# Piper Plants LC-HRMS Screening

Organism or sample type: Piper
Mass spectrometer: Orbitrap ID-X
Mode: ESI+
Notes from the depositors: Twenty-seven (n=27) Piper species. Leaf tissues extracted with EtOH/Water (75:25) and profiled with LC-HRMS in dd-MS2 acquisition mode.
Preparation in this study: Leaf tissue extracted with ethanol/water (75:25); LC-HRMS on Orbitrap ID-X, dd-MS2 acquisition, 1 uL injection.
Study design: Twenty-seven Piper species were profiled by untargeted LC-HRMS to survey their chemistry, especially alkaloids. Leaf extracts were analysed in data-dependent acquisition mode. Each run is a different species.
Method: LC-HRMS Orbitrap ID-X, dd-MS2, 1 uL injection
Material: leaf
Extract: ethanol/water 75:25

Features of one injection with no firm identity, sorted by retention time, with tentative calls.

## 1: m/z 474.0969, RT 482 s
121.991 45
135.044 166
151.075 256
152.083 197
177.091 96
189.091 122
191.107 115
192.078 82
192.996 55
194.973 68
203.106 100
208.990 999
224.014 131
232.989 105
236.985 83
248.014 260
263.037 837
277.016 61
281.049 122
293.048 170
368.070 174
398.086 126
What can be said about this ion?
Reads as metal adduct ion. Confidence 0.56.

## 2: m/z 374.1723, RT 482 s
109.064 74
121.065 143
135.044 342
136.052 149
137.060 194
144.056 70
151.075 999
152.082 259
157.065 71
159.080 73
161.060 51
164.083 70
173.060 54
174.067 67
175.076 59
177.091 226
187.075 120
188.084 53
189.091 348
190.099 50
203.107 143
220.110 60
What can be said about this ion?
Ranked ion formulas (unconfirmed): C17H29NO6P+ (100% of fragment height). Low-mass fragments fit 151.075 C9H11O2+, 137.060 C8H9O2+, 121.065 C8H9O+, 109.064 C7H9O+.

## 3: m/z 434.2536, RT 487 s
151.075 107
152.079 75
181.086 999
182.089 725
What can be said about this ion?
Ion C24H36NO6+, likely [M+NH4]+ of C24H32O6; structure open. Confidence 0.88.
Candidates for C24H32O6 [M+NH4]+, with the chance of each: 19% Magnosalin, COc1cc(OC)c(C2C(C)C(C)C2c2cc(OC)c(OC)cc2OC)cc1OC; 4% gamma-Diasarone, CCC1c2c(OC)cc(OC)c(OC)c2C(c2cc(OC)c(OC)cc2OC)C1C; 4% CCC(C(C)=Cc1cc(OC)c(OC)cc1OC)c1cc(OC)c(OC)cc1OC; 73% not listed
Peaks: m/z 151.075 C9H11O2+; m/z 181.086 C10H13O3+

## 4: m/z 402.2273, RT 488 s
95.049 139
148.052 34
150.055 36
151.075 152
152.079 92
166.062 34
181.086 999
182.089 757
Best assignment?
Tentative composition C23H32NO5+. Confidence 0.74.
Peaks: m/z 95.049 C6H7O+; m/z 151.075 C9H11O2+; m/z 181.086 C10H13O3+

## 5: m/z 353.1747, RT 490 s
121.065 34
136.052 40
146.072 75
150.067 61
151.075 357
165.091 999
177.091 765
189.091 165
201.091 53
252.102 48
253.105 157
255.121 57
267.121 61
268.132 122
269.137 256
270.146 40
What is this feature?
Tentative composition C22H25O4+. Confidence 0.82.
Peaks: m/z 151.075 C9H11O2+; m/z 165.091 C10H13O2+; m/z 177.091 C11H13O2+; m/z 189.091 C12H13O2+; m/z 201.091 C13H13O2+

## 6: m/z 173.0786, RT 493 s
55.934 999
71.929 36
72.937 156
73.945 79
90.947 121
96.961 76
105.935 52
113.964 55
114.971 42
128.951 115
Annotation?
Reads as inorganic or metal-containing ion. Confidence 0.80.

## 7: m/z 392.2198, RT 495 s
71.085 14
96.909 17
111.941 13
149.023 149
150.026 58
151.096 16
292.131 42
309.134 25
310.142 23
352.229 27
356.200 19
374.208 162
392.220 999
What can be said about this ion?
Tentative composition C23H31NNaO3+. Confidence 0.55.
Peaks: m/z 71.085 C5H11+; m/z 149.023 C8H5O3+; m/z 292.131 C17H19NNaO2+; m/z 310.142 C17H21NNaO3+ (C6H10 lost); m/z 374.208 C23H29NNaO2+ (H2O lost); m/z 392.220 C23H31NNaO3+ precursor

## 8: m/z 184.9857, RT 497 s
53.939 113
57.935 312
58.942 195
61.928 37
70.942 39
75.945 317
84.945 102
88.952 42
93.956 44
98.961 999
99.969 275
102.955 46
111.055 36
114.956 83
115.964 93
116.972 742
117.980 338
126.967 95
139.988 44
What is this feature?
Reads as inorganic or metal-containing ion. Confidence 0.80.

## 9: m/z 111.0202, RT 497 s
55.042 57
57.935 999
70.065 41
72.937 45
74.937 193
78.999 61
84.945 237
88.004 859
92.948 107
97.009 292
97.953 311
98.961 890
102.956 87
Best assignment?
Reads as inorganic or metal-containing ion. Confidence 0.80.

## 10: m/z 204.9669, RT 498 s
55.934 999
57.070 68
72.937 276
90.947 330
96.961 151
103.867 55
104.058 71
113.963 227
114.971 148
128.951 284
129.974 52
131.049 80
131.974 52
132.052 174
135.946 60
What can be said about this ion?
Reads as inorganic or metal-containing ion. Confidence 0.80.

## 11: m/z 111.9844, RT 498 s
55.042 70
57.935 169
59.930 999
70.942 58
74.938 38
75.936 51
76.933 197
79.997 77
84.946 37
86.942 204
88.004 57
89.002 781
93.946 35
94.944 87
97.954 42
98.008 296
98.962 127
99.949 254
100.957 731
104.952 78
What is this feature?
Reads as inorganic or metal-containing ion. Confidence 0.80.

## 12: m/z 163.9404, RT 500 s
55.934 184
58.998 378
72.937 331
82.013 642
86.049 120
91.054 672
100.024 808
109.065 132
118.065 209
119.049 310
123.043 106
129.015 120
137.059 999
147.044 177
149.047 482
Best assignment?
Unknown.

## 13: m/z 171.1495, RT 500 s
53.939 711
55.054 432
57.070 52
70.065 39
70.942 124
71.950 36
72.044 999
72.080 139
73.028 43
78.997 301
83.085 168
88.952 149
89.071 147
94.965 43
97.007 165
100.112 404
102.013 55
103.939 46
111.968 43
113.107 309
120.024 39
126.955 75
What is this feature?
Ion C9H19N2O+, likely [M+H]+ of C9H18N2O; structure open. Confidence 0.85.
Peaks: m/z 55.054 C4H7+; m/z 57.070 C4H9+; m/z 72.044 C3H6NO+ (C6H13N lost); m/z 72.080 C4H10N+ (C5H9NO lost); m/z 83.085 C6H11+ (C3H8N2O lost); m/z 89.071 C3H9N2O+ (C6H10 lost); m/z 100.112 C6H14N+ (C3H5NO lost); m/z 113.107 C6H13N2+ (C3H6O lost)

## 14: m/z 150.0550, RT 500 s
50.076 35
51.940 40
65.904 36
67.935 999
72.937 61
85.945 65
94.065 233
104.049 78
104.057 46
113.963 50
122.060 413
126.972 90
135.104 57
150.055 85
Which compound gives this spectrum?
The ion is C8H8NO2+. Much of the strong signal is not assigned to this ion.

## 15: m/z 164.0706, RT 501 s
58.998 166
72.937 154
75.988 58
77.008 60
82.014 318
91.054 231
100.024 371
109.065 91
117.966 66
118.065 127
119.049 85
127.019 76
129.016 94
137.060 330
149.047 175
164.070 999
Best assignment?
Tentative composition C9H10NO2+.

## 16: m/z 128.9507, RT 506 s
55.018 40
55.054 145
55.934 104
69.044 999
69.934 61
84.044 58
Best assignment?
Tentative composition C2H3Cl2O2+. The call may need more than this one scan. Much of the strong signal is not assigned to this ion.

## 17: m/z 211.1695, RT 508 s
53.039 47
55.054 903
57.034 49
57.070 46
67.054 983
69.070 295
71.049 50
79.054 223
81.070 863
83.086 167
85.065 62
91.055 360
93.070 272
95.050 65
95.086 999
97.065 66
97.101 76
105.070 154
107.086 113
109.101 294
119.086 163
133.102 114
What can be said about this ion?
Likely the lipid FA 13:1;O (C13H24O3, [M+H-H2O]+). Confidence 0.71.
Peaks: m/z 53.039 C4H5+; m/z 55.054 C4H7+; m/z 57.034 C3H5O+; m/z 57.070 C4H9+; m/z 67.054 C5H7+; m/z 69.070 C5H9+; m/z 71.049 C4H7O+; m/z 79.054 C6H7+; m/z 81.070 C6H9+; m/z 83.086 C6H11+; m/z 85.065 C5H9O+; m/z 91.055 C7H7+; m/z 93.070 C7H9+; m/z 95.050 C6H7O+; m/z 95.086 C7H11+; m/z 97.065 C6H9O+; m/z 97.101 C7H13+; m/z 105.070 C8H9+; m/z 107.086 C8H11+; m/z 109.101 C8H13+

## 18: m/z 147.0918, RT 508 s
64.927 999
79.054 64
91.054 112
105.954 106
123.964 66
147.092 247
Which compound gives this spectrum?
Tentative composition C9H11N2+. The call may need more than this one scan. Much of the strong signal is not assigned to this ion.

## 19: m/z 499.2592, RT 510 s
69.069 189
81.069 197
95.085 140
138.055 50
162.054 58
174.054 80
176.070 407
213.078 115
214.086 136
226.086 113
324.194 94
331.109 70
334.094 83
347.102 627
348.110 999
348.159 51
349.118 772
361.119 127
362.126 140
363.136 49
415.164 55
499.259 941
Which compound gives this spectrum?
Ranked ion formulas (unconfirmed): C31H35N2O4+ (94% of fragment height). Low-mass fragments fit 138.055 C7H8NO2+, 95.085 C7H11+, 81.069 C6H9+, 69.069 C5H9+.

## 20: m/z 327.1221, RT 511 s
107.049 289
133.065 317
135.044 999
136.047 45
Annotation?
Tentatively O=C1OCC(Cc2ccc3c(c2)OCO3)C1Cc1cccc(O)c1 or a related isomer (C19H18O5, [M+H]+). Likely class: Furanoid lignans. Confidence 0.52.
Peaks: m/z 107.049 C7H7O+; m/z 133.065 C9H9O+; m/z 135.044 C8H7O2+

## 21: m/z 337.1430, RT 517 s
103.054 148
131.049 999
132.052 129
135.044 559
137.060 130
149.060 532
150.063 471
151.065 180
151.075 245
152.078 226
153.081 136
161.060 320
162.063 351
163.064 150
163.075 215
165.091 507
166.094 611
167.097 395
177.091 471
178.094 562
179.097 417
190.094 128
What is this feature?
Tentative composition C21H21O4+. Another ion of the same compound would help confirm this. Confidence 0.86.
Peaks: m/z 103.054 C8H7+; m/z 131.049 C9H7O+; m/z 135.044 C8H7O2+; m/z 137.060 C8H9O2+; m/z 149.060 C9H9O2+; m/z 151.075 C9H11O2+; m/z 161.060 C10H9O2+; m/z 163.075 C10H11O2+; m/z 165.091 C10H13O2+; m/z 177.091 C11H13O2+

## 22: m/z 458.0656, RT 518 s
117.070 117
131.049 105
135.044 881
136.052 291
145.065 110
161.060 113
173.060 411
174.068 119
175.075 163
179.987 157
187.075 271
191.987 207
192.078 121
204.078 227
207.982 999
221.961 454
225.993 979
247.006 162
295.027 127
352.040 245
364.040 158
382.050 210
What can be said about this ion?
Ranked ion formulas (unconfirmed): C20H16N3O8S+ (96% of fragment height). Low-mass fragments fit 117.070 C9H9+.
